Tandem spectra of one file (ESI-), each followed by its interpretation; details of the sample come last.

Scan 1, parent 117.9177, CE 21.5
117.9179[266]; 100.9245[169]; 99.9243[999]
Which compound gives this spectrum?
Likely inorganic or metal-containing ion. A better scan would help confirm this. The spectrum may be mixed. Observed at 2103 s.

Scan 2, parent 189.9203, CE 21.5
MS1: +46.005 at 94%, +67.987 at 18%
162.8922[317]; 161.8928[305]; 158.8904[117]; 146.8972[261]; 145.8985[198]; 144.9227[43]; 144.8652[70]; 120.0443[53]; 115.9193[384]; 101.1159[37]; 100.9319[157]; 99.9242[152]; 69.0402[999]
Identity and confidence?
Likely inorganic or metal-containing ion. Observed at 2102 s.

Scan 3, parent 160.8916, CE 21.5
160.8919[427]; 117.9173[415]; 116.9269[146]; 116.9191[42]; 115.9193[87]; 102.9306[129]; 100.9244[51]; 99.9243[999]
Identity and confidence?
Likely inorganic or metal-containing ion. The spectrum may be mixed. Observed at 2096 s.

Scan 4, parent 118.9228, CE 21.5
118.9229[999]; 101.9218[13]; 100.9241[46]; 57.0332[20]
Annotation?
Likely inorganic or metal-containing ion. A better scan would help confirm this. Observed at 2097 s.

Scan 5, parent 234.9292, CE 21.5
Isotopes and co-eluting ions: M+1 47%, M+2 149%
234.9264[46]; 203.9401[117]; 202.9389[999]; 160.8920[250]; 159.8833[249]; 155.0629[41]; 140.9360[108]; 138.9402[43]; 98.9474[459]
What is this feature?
Likely inorganic or metal-containing ion. Observed at 2099 s.

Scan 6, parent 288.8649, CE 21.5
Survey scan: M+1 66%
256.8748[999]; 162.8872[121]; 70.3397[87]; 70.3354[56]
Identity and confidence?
Likely inorganic or metal-containing ion. A better scan would help confirm this. Observed at 2103 s.

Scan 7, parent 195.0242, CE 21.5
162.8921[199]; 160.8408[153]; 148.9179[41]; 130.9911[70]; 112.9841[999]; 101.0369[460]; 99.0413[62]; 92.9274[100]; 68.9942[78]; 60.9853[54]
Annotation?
Likely inorganic or metal-containing ion. The spectrum may be mixed. Observed at 2100 s.

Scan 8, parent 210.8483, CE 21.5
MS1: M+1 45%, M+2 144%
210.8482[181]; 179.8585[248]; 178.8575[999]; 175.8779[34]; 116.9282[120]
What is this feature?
Likely inorganic or metal-containing ion. Observed at 2103 s.

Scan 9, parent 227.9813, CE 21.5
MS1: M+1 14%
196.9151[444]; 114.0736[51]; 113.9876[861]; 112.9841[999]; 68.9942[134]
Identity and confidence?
Likely inorganic or metal-containing ion. Observed at 2103 s.

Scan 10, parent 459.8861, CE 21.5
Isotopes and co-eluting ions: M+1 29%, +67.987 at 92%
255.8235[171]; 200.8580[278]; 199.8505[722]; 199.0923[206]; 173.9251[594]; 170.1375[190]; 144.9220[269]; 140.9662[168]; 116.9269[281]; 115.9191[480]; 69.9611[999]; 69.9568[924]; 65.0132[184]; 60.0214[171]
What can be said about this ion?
Likely inorganic or metal-containing ion. Observed at 2101 s.

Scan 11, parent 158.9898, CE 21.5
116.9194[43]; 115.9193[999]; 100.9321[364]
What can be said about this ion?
Likely inorganic or metal-containing ion. The spectrum may be mixed. Observed at 2097 s.

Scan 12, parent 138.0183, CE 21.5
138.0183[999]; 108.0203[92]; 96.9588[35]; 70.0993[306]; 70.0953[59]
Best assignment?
Likely inorganic or metal-containing ion. A better scan would help confirm this. Observed at 2100 s.

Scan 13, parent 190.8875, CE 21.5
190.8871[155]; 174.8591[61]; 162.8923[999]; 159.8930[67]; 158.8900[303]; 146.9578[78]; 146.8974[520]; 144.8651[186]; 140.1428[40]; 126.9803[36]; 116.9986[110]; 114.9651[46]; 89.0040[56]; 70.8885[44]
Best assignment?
Likely inorganic or metal-containing ion. The spectrum may be mixed. Observed at 2098 s.

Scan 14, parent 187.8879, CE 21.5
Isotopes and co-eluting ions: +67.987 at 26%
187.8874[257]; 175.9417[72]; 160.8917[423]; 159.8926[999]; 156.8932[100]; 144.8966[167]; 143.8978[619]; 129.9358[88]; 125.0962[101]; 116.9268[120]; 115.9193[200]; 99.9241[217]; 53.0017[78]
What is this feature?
Likely inorganic or metal-containing ion. Observed at 2103 s.

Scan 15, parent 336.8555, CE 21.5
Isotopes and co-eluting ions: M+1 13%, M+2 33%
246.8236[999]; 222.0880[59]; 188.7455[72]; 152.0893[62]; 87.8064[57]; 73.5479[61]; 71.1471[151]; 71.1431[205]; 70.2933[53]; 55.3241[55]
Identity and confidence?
Likely inorganic or metal-containing ion. A better scan would help confirm this. Observed at 2095 s.

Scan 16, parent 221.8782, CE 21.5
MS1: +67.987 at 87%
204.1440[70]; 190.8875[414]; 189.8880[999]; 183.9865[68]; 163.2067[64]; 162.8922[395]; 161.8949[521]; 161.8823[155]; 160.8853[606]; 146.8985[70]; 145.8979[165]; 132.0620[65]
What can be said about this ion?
Likely inorganic or metal-containing ion. Observed at 2101 s.

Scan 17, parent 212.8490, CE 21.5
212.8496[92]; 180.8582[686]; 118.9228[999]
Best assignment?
Likely inorganic or metal-containing ion. The spectrum may be mixed. Observed at 2096 s.

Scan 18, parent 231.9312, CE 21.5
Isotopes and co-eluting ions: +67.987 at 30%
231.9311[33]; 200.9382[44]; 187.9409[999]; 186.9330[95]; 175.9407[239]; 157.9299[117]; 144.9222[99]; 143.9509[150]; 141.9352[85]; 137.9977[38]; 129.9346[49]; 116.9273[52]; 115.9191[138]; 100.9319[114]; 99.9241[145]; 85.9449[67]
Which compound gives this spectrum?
Likely inorganic or metal-containing ion. Observed at 2103 s.

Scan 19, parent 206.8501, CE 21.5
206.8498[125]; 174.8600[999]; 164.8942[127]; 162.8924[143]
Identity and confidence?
Likely inorganic or metal-containing ion. Observed at 2103 s.

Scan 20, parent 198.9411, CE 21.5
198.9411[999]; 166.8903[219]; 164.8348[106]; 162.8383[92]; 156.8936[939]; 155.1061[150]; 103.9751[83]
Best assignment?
Likely inorganic or metal-containing ion. Observed at 2100 s.

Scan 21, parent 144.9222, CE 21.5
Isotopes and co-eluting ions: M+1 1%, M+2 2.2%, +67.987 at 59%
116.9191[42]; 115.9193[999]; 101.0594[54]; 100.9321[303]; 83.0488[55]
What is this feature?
Likely inorganic or metal-containing ion. Observed at 2103 s.

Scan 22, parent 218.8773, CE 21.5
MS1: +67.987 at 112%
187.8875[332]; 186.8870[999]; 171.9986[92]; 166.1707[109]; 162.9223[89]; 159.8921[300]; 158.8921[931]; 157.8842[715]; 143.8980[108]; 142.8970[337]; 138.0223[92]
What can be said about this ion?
Likely inorganic or metal-containing ion. Observed at 2100 s.

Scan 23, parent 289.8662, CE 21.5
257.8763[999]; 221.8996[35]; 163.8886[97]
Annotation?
Likely inorganic or metal-containing ion. A better scan would help confirm this. Observed at 2095 s.

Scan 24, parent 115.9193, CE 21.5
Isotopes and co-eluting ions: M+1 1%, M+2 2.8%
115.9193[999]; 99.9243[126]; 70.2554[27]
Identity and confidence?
Likely inorganic or metal-containing ion. A better scan would help confirm this. Observed at 2100 s.

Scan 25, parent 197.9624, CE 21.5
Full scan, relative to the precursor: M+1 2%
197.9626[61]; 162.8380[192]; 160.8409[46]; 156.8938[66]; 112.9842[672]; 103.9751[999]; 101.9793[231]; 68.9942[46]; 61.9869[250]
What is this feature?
Likely inorganic or metal-containing ion. Observed at 2096 s.

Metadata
Organism: Solanum lycopersicum
Mass spectrometer: Thermo Q Exactive Plus Orbitrap
Study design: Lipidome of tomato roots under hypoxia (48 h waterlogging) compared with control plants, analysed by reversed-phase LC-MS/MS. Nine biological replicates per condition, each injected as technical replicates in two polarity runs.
Sample: material: roots; strain: Moneymaker; treatment: control (no waterlogging); extract: isopropanol/chloroform/methanol lipid extraction; method: C30 reversed phase, negative mode
Dataset: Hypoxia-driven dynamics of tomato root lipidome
